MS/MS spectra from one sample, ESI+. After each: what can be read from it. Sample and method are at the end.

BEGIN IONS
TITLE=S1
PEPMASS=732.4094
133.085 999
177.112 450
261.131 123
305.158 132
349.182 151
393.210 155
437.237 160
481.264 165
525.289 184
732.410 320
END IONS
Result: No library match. Formula candidates: C36H62NO14+ (93% of fragment height). Elutes at 6.1 min.

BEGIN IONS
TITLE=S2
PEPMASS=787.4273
131.069 39 C6H11O3+
133.085 507 C6H13O3+
134.089 42
177.113 206 C8H17O4+
221.138 49 C10H21O5+
776.436 36
776.939 33
784.949 60
785.448 38
787.428 999 C36H67O18+ (precursor)
END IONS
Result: Best ion formula, uncertain: C36H67O18+. Elutes at 6.2 min.

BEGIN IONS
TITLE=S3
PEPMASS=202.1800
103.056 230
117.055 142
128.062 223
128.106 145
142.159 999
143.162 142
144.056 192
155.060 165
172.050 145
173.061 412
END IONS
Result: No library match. No confident formula. Precursor loses C2H4O2 to 142.159. By mass alone: 142.159 C9H20N+. Elutes at 6.2 min.

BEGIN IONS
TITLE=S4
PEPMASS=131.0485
95.048 298
102.045 478
103.052 999 C8H7+ (CO lost)
104.057 117
104.965 57
105.043 268
110.099 83
111.852 200
128.060 117
129.068 53
END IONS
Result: Ion formula C9H7O+; adduct and structure open. This scan alone may not settle the call. Elutes at 6.2 min.

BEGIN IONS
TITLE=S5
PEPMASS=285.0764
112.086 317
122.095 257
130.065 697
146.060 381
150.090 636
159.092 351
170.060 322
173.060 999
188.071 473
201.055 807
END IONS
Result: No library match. No confident formula. Elutes at 6.3 min.

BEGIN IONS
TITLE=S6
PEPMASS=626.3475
131.069 96 C6H11O3+
133.085 999 C6H13O3+
155.098 193
177.112 386 C8H17O4+
199.125 125
221.137 219 C10H21O5+
422.259 87
576.980 122
624.325 90
626.340 116 C30H53NNaO11+ (precursor)
END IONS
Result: Best ion formula, uncertain: C30H53NNaO11+. Another ion of the same compound would help confirm this. Elutes at 6.3 min.

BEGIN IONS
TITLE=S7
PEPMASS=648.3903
133.085 999 C6H13O3+
177.112 449 C8H17O4+
221.138 154 C10H21O5+
246.170 183 C12H24NO4+
413.279 207
413.776 212
430.146 122
437.238 145 C20H37O10+
569.313 119
606.331 201
END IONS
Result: Best ion formula, uncertain: C32H58NO12+. Elutes at 6.4 min.

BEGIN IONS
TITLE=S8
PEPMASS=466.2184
159.044 260 C10H7O2+
215.107 593 C14H15O2+
232.133 390 C14H18NO2+
233.117 236 C14H17O3+
250.144 421 C14H20NO3+
371.160 355 C20H23N2O5+ (C2H9NO3 lost)
390.155 175 C20H24NO7+ (C2H8N2O lost)
448.208 152 C22H30N3O7+ (H2O lost)
449.192 999 C22H29N2O8+ (NH3 lost)
450.195 199
END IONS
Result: Tentatively CC(=O)NC1CC(=O)OC1C(O)C(=O)NC(CC(C)C)C1Cc2cccc(O)c2C(=O)O1 or a related isomer (C22H28N2O8, [M+NH4]+). Elutes at 6.4 min.
Chance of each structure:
CC(=O)NC1CC(=O)OC1C(O)C(=O)NC(CC(C)C)C1Cc2cccc(O)c2C(=O)O1 as [M+NH4]+, p=38%
CC(=O)NC(CC(N)=O)C(O)C(O)C(=O)NC(CC(C)C)C1Cc2cccc(O)c2C(=O)O1 as [M+H]+, p=14%
not listed, p=48%

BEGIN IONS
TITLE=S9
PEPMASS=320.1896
102.053 333 C4H8NO2+
118.065 283 C8H8N+
135.091 999
147.116 257 C11H15+
155.042 966
169.028 333
213.131 398 C12H21OS+
231.140 618 C12H23O2S+ (C3H7NO2 lost)
256.172 286 C14H26NOS+ (CH2O2 + H2O lost)
302.178 293 C15H28NO3S+ (H2O lost)
END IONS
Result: Best ion formula, uncertain: C15H30NO4S+. This scan alone may not settle the call. Elutes at 6.4 min.

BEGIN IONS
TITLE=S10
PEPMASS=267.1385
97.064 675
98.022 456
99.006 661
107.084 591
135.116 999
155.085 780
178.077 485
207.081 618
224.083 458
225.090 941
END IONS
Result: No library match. No confident formula. Precursor loses C3H6 to 225.090. Elutes at 6.4 min.

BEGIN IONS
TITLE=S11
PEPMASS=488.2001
102.066 466 C3H8N3O+
124.079 282
133.085 999 C6H13O3+
144.076 339
146.092 118
166.090 245
177.112 424 C8H17O4+
188.103 146
221.139 96
488.200 602 C22H31N3NaO8+ (precursor)
END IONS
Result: C22H31N3NaO8+; most likely C22H31N3O8 as [M+Na]+. No structure assigned. Another ion of the same compound would help confirm this. Elutes at 6.4 min.

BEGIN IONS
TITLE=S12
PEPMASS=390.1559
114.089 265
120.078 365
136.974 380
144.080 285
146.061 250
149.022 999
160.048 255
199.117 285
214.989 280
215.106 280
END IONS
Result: Best ion formula, uncertain: C20H24NO7+. This scan alone may not settle the call. Elutes at 6.5 min.

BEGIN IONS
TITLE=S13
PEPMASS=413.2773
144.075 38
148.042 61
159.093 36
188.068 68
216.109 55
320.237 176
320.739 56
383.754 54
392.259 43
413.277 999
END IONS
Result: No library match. No confident formula. Elutes at 6.5 min.

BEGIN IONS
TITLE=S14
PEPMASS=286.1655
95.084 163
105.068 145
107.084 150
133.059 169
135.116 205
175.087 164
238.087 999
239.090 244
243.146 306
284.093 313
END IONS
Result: Best ion formula, uncertain: C14H24NO5+. Another ion of the same compound would help confirm this. Much of the strong signal is not assigned to this ion. Elutes at 6.5 min.

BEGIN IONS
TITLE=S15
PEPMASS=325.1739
98.983 520
102.053 615 C4H8NO2+
120.079 164
152.946 309
155.042 999
170.955 195
183.080 158 C13H11O+
236.162 134
308.147 445 C14H23NNaO5+ (NH3 lost)
325.174 701 C14H26N2NaO5+ (precursor)
END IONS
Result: Best ion formula, uncertain: C14H26N2NaO5+. This scan alone may not settle the call. Elutes at 6.5 min.

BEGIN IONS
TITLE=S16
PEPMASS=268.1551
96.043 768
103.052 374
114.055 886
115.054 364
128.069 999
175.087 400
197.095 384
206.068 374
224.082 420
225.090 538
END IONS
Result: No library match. No confident formula. By mass alone: 114.055 C5H8NO2+. Elutes at 6.5 min.

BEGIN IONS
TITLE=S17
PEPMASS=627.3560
98.983 118
102.066 135 C3H8N3O+
133.085 999 C6H13O3+
144.079 400
177.113 361
250.142 113
250.167 112
325.171 112
449.193 269
624.833 121
END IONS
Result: Ion formula C28H52N4NaO10+; adduct and structure open. This scan alone may not settle the call. Elutes at 6.6 min.
Chance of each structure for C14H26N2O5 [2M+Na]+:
3-hydroxydecanoyl asparagine, CCCCCCCC(O)CC(=O)NC(CC(N)=O)C(=O)O (in silico), p=13%
NC(=O)CC(NC(=O)CCCCCCCCCO)C(=O)O (in silico), p=3%
not listed, p=84%

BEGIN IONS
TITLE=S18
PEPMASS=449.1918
97.027 167 C5H5O2+
140.033 190 C6H6NO3+
159.044 449 C10H7O2+
215.106 999 C14H15O2+
232.133 699 C14H18NO2+
233.117 299 C14H17O3+
250.144 485 C14H20NO3+
372.145 171 C20H22NO6+ (C2H7NO2 lost)
390.155 195 C20H24NO7+ (C2H5NO lost)
449.193 671 C22H29N2O8+ (precursor)
END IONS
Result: Tentatively CC(=O)NC1CC(=O)OC1C(O)C(=O)NC(CC(C)C)C1Cc2cccc(O)c2C(=O)O1 or a related isomer (C22H28N2O8, [M+H]+). Elutes at 6.6 min.
Chance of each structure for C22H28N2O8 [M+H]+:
CC(=O)NC1CC(=O)OC1C(O)C(=O)NC(CC(C)C)C1Cc2cccc(O)c2C(=O)O1, p=42%
not listed, p=58%

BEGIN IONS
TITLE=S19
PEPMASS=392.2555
120.080 999 C8H10N+
121.083 141
149.023 170 C8H5O3+
159.045 132
215.108 184 C14H15O2+
216.110 76
232.134 135 C14H18NO2+
233.165 342 C14H21N2O+
234.169 90
245.186 87 C12H25N2O3+
END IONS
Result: Tentatively Phe-Leu-Ile, CCC(C)C(NC(=O)C(CC(C)C)NC(=O)C(N)Cc1ccccc1)C(=O)O or a related isomer (C21H33N3O4, [M+H]+). Likely class: Polypeptides. This scan alone may not settle the call. Elutes at 7.0 min.
Chance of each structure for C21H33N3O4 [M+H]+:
Phe-Leu-Ile, CCC(C)C(NC(=O)C(CC(C)C)NC(=O)C(N)Cc1ccccc1)C(=O)O, p=5%
Phe-Leu-Leu, CC(C)CC(NC(=O)C(CC(C)C)NC(=O)C(N)Cc1ccccc1)C(=O)O, p=4%
Phe-Ile-Ile, CCC(C)C(NC(=O)C(NC(=O)C(N)Cc1ccccc1)C(C)CC)C(=O)O, p=3%
not listed, p=88%

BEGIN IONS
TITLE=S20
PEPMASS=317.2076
95.084 84 C7H11+
97.063 94 C6H9O+
97.100 78 C7H13+
99.006 67 C4H3O3+
107.084 138 C8H11+
116.033 259 C4H6NO3+
121.100 87 C9H13+
133.060 999 C4H9N2O3+
149.132 320 C11H17+
167.143 134 C11H19O+
END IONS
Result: C15H29N2O5+; most likely C15H28N2O5 as [M+H]+. No structure assigned. Another ion of the same compound would help confirm this. Elutes at 7.0 min.

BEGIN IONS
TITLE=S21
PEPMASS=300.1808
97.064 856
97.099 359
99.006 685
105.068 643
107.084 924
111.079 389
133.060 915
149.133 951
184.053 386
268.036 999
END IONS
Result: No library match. No confident formula. By mass alone: 149.133 C11H17+, 97.099 C7H13+. Elutes at 7.0 min.

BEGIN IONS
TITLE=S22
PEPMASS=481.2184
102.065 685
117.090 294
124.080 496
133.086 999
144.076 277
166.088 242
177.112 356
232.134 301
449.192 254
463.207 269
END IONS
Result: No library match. No confident formula. Precursor loses H2O to 463.207, CH4O to 449.192. Elutes at 7.2 min.

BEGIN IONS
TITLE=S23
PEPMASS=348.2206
95.084 117 C7H11+
117.069 999 C9H9+
134.954 282
155.042 215
177.090 154 C11H13O2+
185.004 126
215.012 149
231.010 119
249.020 153
334.162 154
END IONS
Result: Best ion formula, uncertain: C17H34NO4S+. This scan alone may not settle the call. Elutes at 7.3 min.

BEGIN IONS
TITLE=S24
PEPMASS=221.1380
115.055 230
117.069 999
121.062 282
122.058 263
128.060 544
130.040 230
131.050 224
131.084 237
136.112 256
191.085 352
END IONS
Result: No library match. No confident formula. By mass alone: 136.112 C9H14N+. Elutes at 7.4 min.

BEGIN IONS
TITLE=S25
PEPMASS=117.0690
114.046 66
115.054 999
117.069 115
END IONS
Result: Ion formula C9H9+; adduct and structure open. Elutes at 7.4 min.

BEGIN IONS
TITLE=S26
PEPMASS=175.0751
115.053 139 C9H7+ (C2H4O2 lost)
117.069 87 C9H9+ (C2H2O2 lost)
127.054 144 C10H7+ (CH4O2 lost)
128.061 999
129.068 333 C10H9+ (CH2O2 lost)
130.072 32
145.064 39
155.060 188
157.065 81 C11H9O+ (H2O lost)
END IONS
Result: C11H11O2+; most likely C11H10O2 as [M+H]+. No structure assigned. Elutes at 7.4 min.

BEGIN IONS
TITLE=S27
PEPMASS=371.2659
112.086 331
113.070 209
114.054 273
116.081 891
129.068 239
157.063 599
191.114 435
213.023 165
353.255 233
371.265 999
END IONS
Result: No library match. No confident formula. Precursor loses H2O to 353.255. Elutes at 7.4 min.

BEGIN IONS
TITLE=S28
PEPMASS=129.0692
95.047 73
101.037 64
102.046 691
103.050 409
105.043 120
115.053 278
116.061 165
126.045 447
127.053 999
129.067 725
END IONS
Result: Ion formula C10H9+; adduct and structure open. Elutes at 7.4 min.

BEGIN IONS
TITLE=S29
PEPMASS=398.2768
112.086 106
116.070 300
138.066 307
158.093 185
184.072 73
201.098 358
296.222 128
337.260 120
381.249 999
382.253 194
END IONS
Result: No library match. Formula candidates: C22H37N3NaO2+ (97% of fragment height). Precursor loses NH3 to 381.249. By mass alone: 116.070 C5H10NO2+. Elutes at 7.5 min.

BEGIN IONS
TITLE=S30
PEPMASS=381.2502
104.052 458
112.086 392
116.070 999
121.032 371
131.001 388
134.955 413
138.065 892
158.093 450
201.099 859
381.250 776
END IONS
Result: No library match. No confident formula. By mass alone: 116.070 C5H10NO2+. Elutes at 7.5 min.

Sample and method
Source: Photorhabdus or Xenorhabdus
Acquired on: impact
Preparation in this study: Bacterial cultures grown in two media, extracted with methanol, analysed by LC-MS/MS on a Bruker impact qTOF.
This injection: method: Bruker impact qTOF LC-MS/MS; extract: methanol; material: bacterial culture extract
Dataset: PhotoXeno Thai screen
MassIVE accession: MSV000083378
